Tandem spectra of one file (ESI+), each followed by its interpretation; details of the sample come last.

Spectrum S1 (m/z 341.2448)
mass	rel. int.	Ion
79.0543	994	C6H7+
80.0497	195
81.0338	258
81.0704	896	C6H9+
82.0676	214
83.0852	1063	C6H11+
84.0823	306
91.0542	1177	C7H7+
93.0702	894	C7H9+
95.0860	854	C7H11+
97.1014	761	C7H13+
98.1002	198
107.0872	349
108.0837	272
109.1018	1387	C8H13+
110.0999	318
111.1171	204
117.0685	204
119.0857	715	C9H11+
125.0969	383
126.1269	389
136.1126	441	C9H14N+
137.0985	888
140.1077	397
154.1231	10000	C9H16NO+
155.1268	1227
168.1386	1567	C10H18NO+
171.1498	2754	C9H19N2O+
172.1384	191
172.1527	262
182.1553	258
185.1634	389
305.2300	252
306.2029	416
323.2317	532	C18H31N2O3+ (H2O lost)
341.2440	709	C18H33N2O4+ precursor
-> C18H33N2O4+; most likely C18H32N2O4 as [M+H]+. No structure assigned. A better scan would help confirm this. tR 2.7 min.

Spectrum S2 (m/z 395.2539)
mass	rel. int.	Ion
84.0809	442	C5H10N+
91.0521	511
93.0677	530
94.0638	240
96.0843	284
100.0732	215
105.0441	208
107.0854	316
108.0676	265
110.0958	341
111.0780	392
129.1022	594	C6H13N2O+
135.1174	360
136.1211	253
143.0883	246
152.1421	253
157.0992	246
159.1093	227
189.1127	227
193.1310	392
196.1323	240
198.1492	739
207.1499	215
210.1146	309
211.1182	347
221.2223	234
230.1201	234
232.1699	373
258.0947	221
345.2476	398
352.2987	253
363.2266	10000	C18H32N2NaO4+ (CH4O lost)
364.2305	1736
365.2384	328
393.2292	284
395.2547	3889	C19H36N2NaO5+ precursor
-> The ion is C19H36N2NaO5+. A better scan would help confirm this. tR 2.7 min.

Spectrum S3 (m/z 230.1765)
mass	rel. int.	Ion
79.0550	4504	C6H7+
81.0708	6333	C6H9+
83.0498	1218	C5H7O+
83.0858	6909	C6H11+
84.0886	662
86.0588	1959	C4H8NO+
86.0965	627	C5H12N+
91.0552	2233	C7H7+
93.0695	4883	C7H9+
95.0861	1412	C7H11+
96.0820	796	C6H10N+
97.0661	3022	C6H9O+
97.1020	1964	C7H13+
100.0754	1208	C5H10NO+
105.0455	1193
105.0703	1407	C8H9+
107.0857	2367	C8H11+
111.0834	1338
114.0913	900	C6H12NO+
117.0697	597	C9H9+
121.1006	1357	C9H13+
123.1171	721	C9H15+
125.0974	602	C8H13O+
128.1077	860	C7H14NO+
135.1165	572	C10H15+ (C2H9NO3 lost)
142.1598	2134	C9H20N+ (C3H4O3 lost)
149.1328	4998	C11H17+ (CH7NO3 lost)
159.1182	627	C12H15+ (H9NO3 lost)
166.1595	6860	C11H20N+ (CH2O2 + H2O lost)
167.1440	2690	C11H19O+ (CH5NO2 lost)
177.1275	870	C12H17O+ (2 H2O + NH3 lost)
184.1708	1844	C11H22NO+ (CH2O2 lost)
194.1544	3193	C12H20NO+ (2 H2O lost)
195.1389	1372	C12H19O2+ (H2O + NH3 lost)
212.1648	10000	C12H22NO2+ (H2O lost)
213.1625	1188
-> C12H24NO3+; most likely C12H23NO3 as [M+H]+. No structure assigned. Likely class: Fatty Acyls. A better scan would help confirm this. tR 2.7 min.
Possible structures for C12H23NO3 [M+H]+ (probability): 12-amino-12-oxododecanoic acid, NC(=O)CCCCCCCCCCC(=O)O (in silico): 0.19; something else: 0.81

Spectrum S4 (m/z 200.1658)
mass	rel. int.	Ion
77.0379	467	C6H5+
79.0543	2522	C6H7+
81.0699	6284	C6H9+
82.0726	391
84.0879	263
85.0655	858	C5H9O+
88.0801	331
91.0567	781
93.0679	628
94.0649	255
95.0862	10000	C7H11+
96.0891	255
97.0642	806	C6H9O+
97.1014	475	C7H13+
105.0435	560
108.9535	246
109.1015	433	C8H13+ (C3H9NO2 lost)
121.0994	552
123.0540	560
123.1169	560	C9H15+ (C2H7NO2 lost)
124.0745	382
133.1002	297
136.1180	458
137.1337	331
147.1158	773	C11H15+ (2 H2O + NH3 lost)
148.1159	246
156.1366	484
165.1279	1044	C11H17O+ (H2O + NH3 lost)
166.1313	424
174.9071	255
176.0170	331
179.1037	289
183.1416	1927
184.1289	289
184.1647	314
200.1657	2164	C11H22NO2+ precursor
-> Ion formula probably C11H22NO2+. tR 2.8 min.

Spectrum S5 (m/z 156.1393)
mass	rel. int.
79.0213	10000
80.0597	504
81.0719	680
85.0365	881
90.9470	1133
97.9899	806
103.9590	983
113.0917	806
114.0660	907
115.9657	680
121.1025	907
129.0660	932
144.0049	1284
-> Ion formula probably C9H18NO+. Much of the strong signal is not assigned to this ion. tR 2.8 min.

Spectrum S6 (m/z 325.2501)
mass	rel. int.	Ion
79.0226	613
79.0541	1211	C6H7+
80.0498	517	C5H6N+
81.0691	4844	C6H9+
83.0865	775	C6H11+
91.0535	2874	C7H7+
92.0593	605
93.0702	2228	C7H9+
95.0481	767	C6H7O+
95.0850	1768	C7H11+
97.0647	702	C6H9O+
105.0453	710	C6H5N2+
105.0673	775	C3H9N2O2+
109.1016	2009	C8H13+
110.0993	525
112.0777	638	C6H10NO+
119.0853	783	C9H11+
123.1176	775	C9H15+
131.0853	646	C10H11+
133.1025	1469	C10H13+
137.0957	517	C9H13O+
139.1213	791
140.1072	654	C8H14NO+
142.0773	581
154.1225	10000	C9H16NO+
155.1253	977
157.1368	517
163.1126	936	C11H15O+
168.1394	1614	C10H18NO+
171.1470	2566
185.1349	718
189.1239	597	C8H17N2O3+
250.1775	961
273.1877	1041
290.2080	525
291.1964	525
-> Ion formula probably C18H33N2O3+. tR 2.8 min.

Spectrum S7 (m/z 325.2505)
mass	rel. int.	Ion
77.0389	589	C6H5+
80.0497	1260	C5H6N+
91.0541	2749	C7H7+
92.0494	1162	C6H6N+
95.0857	1915	C7H11+
98.0959	622	C6H12N+
105.0697	573	C8H9+
107.0485	573	C7H7O+
108.0446	4255	C6H6NO+
109.1017	3911	C8H13+
110.0726	638
119.0849	1064	C9H11+
125.0982	1146	C8H13O+
131.0035	753
141.0897	671
142.0626	2603
154.1237	10000	C9H16NO+
155.1051	589
156.0119	1423
164.0702	1097	C9H10NO2+
168.1422	1179
171.1507	2947	C9H19N2O+
173.0574	999
174.0993	622
184.1346	802	C10H18NO2+
185.1283	720	C9H17N2O2+
187.1163	737
188.1223	737
195.1054	622
228.0678	655
250.1789	1129	C15H24NO2+ (C3H9NO lost)
251.1923	720
253.1935	818	C14H25N2O2+ (C4H8O lost)
289.1730	605
300.1435	671
323.2718	1194
-> Ion formula probably C18H33N2O3+. A better scan would help confirm this. tR 2.8 min.

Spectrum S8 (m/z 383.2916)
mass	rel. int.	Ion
77.0448	1017
81.0324	1598	C5H5O+
81.0698	2203	C6H9+
82.0707	1501
83.0849	2712	C6H11+
93.0690	2832	C7H9+
95.0863	2615	C7H11+
96.0811	1187	C6H10N+
97.1015	1089	C7H13+
109.0295	944	C6H5O2+
109.1028	2664	C8H13+
112.0795	1017
123.0762	992	C3H11N2O3+
125.1000	1017
136.0838	1332
136.1143	1477	C9H14N+
140.1038	1381
148.0693	1066
154.1219	9248	C9H16NO+
156.1383	1066	C9H18NO+
168.1408	2083	C10H18NO+
171.1501	4165	C9H19N2O+
172.1557	1114
182.0517	1259
182.1552	2397	C11H20NO+
185.1629	1381
195.1911	1066
196.1709	10000	C12H22NO+
197.1334	1162	C15H17+
210.1875	1162	C13H24NO+
212.1592	1138
213.1920	1453
299.1093	1138
330.2414	1501	C21H32NO2+ (2 H2O + NH3 lost)
348.2520	1428	C21H34NO3+ (H2O + NH3 lost)
381.2652	1162
-> Ion formula probably C21H39N2O4+. A better scan would help confirm this. tR 2.8 min.

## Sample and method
Sample origin: Mus musculus
Acquired on: maXis
Material: footpad tissue
Dataset: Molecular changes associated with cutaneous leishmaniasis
Keywords: Leishmania major, cutaneous leishmaniasis, footpads, cell culture, parasite
Accession: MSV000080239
